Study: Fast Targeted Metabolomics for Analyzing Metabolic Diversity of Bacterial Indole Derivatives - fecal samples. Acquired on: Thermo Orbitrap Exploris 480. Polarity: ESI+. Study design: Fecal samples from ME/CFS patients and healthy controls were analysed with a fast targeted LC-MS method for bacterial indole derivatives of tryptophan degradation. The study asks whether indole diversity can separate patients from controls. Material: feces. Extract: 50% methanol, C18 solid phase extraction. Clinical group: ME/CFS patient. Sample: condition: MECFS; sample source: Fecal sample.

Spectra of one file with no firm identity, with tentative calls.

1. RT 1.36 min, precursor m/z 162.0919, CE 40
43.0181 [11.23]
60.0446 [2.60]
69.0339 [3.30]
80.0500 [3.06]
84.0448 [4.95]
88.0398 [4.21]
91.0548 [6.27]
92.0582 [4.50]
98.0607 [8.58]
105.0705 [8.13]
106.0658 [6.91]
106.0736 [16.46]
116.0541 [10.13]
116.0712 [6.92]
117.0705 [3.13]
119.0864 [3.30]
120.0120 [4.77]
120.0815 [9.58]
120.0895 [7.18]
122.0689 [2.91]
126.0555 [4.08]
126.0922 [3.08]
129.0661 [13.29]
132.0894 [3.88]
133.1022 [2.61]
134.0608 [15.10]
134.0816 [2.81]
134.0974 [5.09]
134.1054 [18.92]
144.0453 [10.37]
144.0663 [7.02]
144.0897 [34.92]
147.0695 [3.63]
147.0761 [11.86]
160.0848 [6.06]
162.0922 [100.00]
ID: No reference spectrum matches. Formula: undetermined. Neutral losses: CO to 134.0974, C2H4 to 134.0608, C2H2O to 120.0815, C6H6 to 84.0448. Small ions: 134.0974 C9H12N+, 120.0815 C8H10N+, 119.0864 C9H11+, 117.0705 C9H9+, 106.0658 C7H8N+, 105.0705 C8H9+, 91.0548 C7H7+, 84.0448 C4H6NO+, 80.0500 C5H6N+, 69.0339 C4H5O+, 43.0181 C2H3O+. Often a marker: 120.0815 (phenylalanine immonium), 91.0548 (benzyl or tropylium); isomers are possible.

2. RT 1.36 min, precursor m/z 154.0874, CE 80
42.0341 [10.82] C2H4N+
43.0181 [16.15] C2H3O+
55.0182 [10.03] C3H3O+
55.0546 [21.61] C4H7+
56.0499 [17.07] C3H6N+
65.0390 [8.88] C5H5+
67.0547 [20.67] C5H7+
68.0499 [10.68] C4H6N+
70.0656 [12.38] C4H8N+
70.9955 [6.91]
80.0501 [16.66] C5H6N+
81.0705 [10.30] C6H9+
82.0656 [13.17] C5H8N+
83.0610 [6.81]
84.0449 [7.18] C4H6NO+
84.0813 [27.39] C5H10N+
91.0548 [9.14] C7H7+
92.0583 [9.52]
93.0579 [8.80]
94.0657 [15.62] C6H8N+
95.0609 [100.00]
96.0450 [8.98] C5H6NO+
98.0782 [28.96]
108.0451 [10.99] C6H6NO+
108.0815 [15.60] C7H10N+
110.0608 [16.56] C6H8NO+
112.0877 [7.95]
116.0580 [20.85]
117.0661 [34.72]
119.0694 [10.94]
125.0849 [9.47]
126.0557 [11.64] C6H8NO2+
126.0925 [30.81] C7H12NO+
136.0766 [10.34] C8H10NO+
139.0641 [7.04]
154.0874 [6.52] C8H12NO2+ (precursor)
ID: Ion formula C8H12NO2+; adduct and structure open. (p = 0.92)

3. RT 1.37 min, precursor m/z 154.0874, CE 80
41.0388 [10.62] C3H5+
42.0341 [14.62] C2H4N+
43.0181 [15.87] C2H3O+
53.0390 [9.05] C4H5+
55.0545 [26.95] C4H7+
56.0499 [11.03] C3H6N+
65.0390 [11.35] C5H5+
67.0547 [18.88] C5H7+
68.0499 [13.98] C4H6N+
70.0656 [16.26] C4H8N+
79.0547 [9.99] C6H7+
80.0500 [12.61] C5H6N+
82.0658 [10.86] C5H8N+
83.0608 [10.32]
84.0449 [12.30] C4H6NO+
84.0813 [14.32] C5H10N+
91.0548 [17.32] C7H7+
92.0582 [15.84]
94.0659 [12.34] C6H8N+
95.0609 [100.00]
96.0450 [8.81] C5H6NO+
98.0784 [15.83]
108.0451 [13.79] C6H6NO+
108.0815 [18.30] C7H10N+
110.0607 [14.17] C6H8NO+
112.0877 [13.22]
116.0584 [45.19]
117.0580 [17.03] C8H7N+•
117.0660 [63.38]
118.0613 [14.01]
119.0692 [24.50]
126.0556 [15.05] C6H8NO2+
126.0926 [22.34] C7H12NO+
136.0768 [16.24] C8H10NO+
139.0640 [8.51]
154.0874 [14.97] C8H12NO2+ (precursor)
ID: Ion formula C8H12NO2+; adduct and structure open. (p = 0.92)

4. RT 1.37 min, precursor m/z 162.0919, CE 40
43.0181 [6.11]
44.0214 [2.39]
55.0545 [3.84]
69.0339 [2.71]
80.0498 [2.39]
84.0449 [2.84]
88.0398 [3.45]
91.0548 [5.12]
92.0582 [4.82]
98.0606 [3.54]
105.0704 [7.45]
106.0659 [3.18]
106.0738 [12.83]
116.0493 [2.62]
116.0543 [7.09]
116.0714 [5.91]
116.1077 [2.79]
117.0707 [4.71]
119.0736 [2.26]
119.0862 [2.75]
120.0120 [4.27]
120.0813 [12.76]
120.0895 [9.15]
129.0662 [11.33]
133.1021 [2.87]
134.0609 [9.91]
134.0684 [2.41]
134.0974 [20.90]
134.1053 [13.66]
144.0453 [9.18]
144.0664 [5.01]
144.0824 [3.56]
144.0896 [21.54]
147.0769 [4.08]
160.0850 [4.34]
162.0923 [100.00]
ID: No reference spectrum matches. Formula: undetermined. Neutral losses: CO to 134.0974, C2H4 to 134.0609, C2H2O to 120.0813, CH3NO to 117.0707. Small ions: 134.0974 C9H12N+, 120.0813 C8H10N+, 119.0862 C9H11+, 117.0707 C9H9+, 106.0659 C7H8N+, 105.0704 C8H9+, 91.0548 C7H7+, 84.0449 C4H6NO+, 80.0498 C5H6N+, 69.0339 C4H5O+, 55.0545 C4H7+, 43.0181 C2H3O+. Often a marker: 120.0813 (phenylalanine immonium), 91.0548 (benzyl or tropylium); isomers are possible.

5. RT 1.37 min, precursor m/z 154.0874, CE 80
42.0341 [15.83] C2H4N+
43.0181 [21.15] C2H3O+
53.0389 [11.44] C4H5+
55.0182 [11.06] C3H3O+
55.0545 [25.37] C4H7+
56.0499 [20.53] C3H6N+
65.0390 [8.73] C5H5+
67.0547 [25.15] C5H7+
68.0499 [18.27] C4H6N+
69.0703 [10.04] C5H9+
70.0656 [17.93] C4H8N+
79.0547 [9.25] C6H7+
80.0499 [20.69] C5H6N+
81.0533 [9.48]
81.0703 [12.01] C6H9+
84.0813 [12.84] C5H10N+
91.0548 [17.46] C7H7+
92.0502 [7.78] C6H6N+
92.0581 [16.96]
94.0658 [12.56] C6H8N+
95.0609 [100.00]
96.0449 [9.97] C5H6NO+
98.0607 [9.19] C5H8NO+
98.0784 [8.07]
108.0451 [14.75] C6H6NO+
108.0815 [21.66] C7H10N+
110.0608 [16.30] C6H8NO+
113.0173 [8.47]
116.0583 [27.05]
117.0581 [11.00] C8H7N+•
117.0661 [58.98]
119.0694 [16.31]
126.0558 [15.32] C6H8NO2+
126.0926 [16.04] C7H12NO+
136.0763 [13.93] C8H10NO+
154.0872 [14.04] C8H12NO2+ (precursor)
ID: Ion formula C8H12NO2+; adduct and structure open. (p = 0.92)

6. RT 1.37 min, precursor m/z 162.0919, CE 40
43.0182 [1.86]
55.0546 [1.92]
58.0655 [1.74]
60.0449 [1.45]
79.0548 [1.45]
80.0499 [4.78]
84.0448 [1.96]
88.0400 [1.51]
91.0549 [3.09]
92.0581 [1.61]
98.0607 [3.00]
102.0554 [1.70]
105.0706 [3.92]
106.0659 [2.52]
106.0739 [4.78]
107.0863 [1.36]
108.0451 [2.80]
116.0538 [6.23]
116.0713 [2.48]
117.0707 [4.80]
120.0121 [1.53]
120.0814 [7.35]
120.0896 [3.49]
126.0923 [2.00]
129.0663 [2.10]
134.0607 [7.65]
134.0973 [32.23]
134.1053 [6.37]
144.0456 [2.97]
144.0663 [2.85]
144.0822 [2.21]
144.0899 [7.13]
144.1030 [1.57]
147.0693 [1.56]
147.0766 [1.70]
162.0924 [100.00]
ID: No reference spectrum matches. Ranked ion formulas (unconfirmed): C10H12NO+, score 0.90. The first would be C10H11NO as [M+H]+. If C10H12NO+: fragments: 144.0822 C10H10N+, 134.0973 C9H12N+, 134.0607 C8H8NO+, 120.0814 C8H10N+, 117.0707 C9H9+, 108.0451 C6H6NO+, 107.0863 C8H11+, 106.0659 C7H8N+, 105.0706 C8H9+, 98.0607 C5H8NO+, 91.0549 C7H7+, 84.0448 C4H6NO+, 80.0499 C5H6N+, 79.0548 C6H7+, 60.0449 C2H6NO+, 58.0655 C3H8N+, 55.0546 C4H7+, 43.0182 C2H3O+. Neutral losses: CO to 134.0973, C2H4 to 134.0607, C2H2O to 120.0814, CH3NO to 117.0707.

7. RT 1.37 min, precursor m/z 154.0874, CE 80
41.0389 [6.41] C3H5+
42.0341 [13.88] C2H4N+
43.0181 [20.84] C2H3O+
53.0389 [13.44] C4H5+
55.0183 [7.79] C3H3O+
55.0546 [21.52] C4H7+
56.0499 [11.94] C3H6N+
65.0390 [6.94] C5H5+
67.0547 [17.70] C5H7+
68.0499 [16.33] C4H6N+
70.0656 [15.47] C4H8N+
70.9955 [9.75]
79.0546 [8.48] C6H7+
80.0501 [16.88] C5H6N+
81.0704 [14.62] C6H9+
82.0657 [8.24] C5H8N+
83.0611 [6.91]
84.0449 [12.14] C4H6NO+
84.0814 [6.32] C5H10N+
91.0548 [10.88] C7H7+
92.0499 [6.87] C6H6N+
93.0705 [6.30] C7H9+
94.0656 [12.54] C6H8N+
95.0609 [100.00]
98.0606 [8.91] C5H8NO+
98.0784 [7.82]
108.0451 [14.44] C6H6NO+
108.0813 [22.69] C7H10N+
110.0607 [14.66] C6H8NO+
112.0402 [6.51] C5H6NO2+
112.0878 [10.31]
116.0585 [11.04]
117.0662 [17.48]
126.0558 [12.72] C6H8NO2+
126.0923 [11.22] C7H12NO+
136.0764 [14.40] C8H10NO+
ID: Ion formula C8H12NO2+; adduct and structure open. (p = 0.92)

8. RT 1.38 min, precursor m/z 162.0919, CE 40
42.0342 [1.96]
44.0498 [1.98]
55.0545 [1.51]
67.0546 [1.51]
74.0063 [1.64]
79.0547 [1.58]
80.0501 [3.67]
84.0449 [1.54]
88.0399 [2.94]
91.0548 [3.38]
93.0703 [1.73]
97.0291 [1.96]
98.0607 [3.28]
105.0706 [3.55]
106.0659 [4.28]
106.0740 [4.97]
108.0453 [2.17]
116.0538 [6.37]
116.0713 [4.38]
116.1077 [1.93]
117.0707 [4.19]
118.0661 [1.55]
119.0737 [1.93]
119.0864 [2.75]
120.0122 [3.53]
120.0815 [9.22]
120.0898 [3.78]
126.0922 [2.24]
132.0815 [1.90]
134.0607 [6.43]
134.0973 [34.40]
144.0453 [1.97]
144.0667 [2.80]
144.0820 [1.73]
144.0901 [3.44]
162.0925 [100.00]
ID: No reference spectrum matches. Ranked ion formulas (unconfirmed): C10H12NO+, score 0.88. The first would be C10H11NO as [M+H]+. If C10H12NO+: assigned ions: 144.0820 C10H10N+, 134.0973 C9H12N+, 134.0607 C8H8NO+, 132.0815 C9H10N+, 120.0815 C8H10N+, 119.0864 C9H11+, 118.0661 C8H8N+, 117.0707 C9H9+, 108.0453 C6H6NO+, 106.0659 C7H8N+, 105.0706 C8H9+, 98.0607 C5H8NO+, 93.0703 C7H9+, 91.0548 C7H7+, 84.0449 C4H6NO+, 80.0501 C5H6N+, 79.0547 C6H7+, 67.0546 C5H7+, 55.0545 C4H7+, 44.0498 C2H6N+, 42.0342 C2H4N+. Neutral losses: CO to 134.0973, C2H4 to 134.0607, C2H2O to 120.0815, CH3NO to 117.0707.
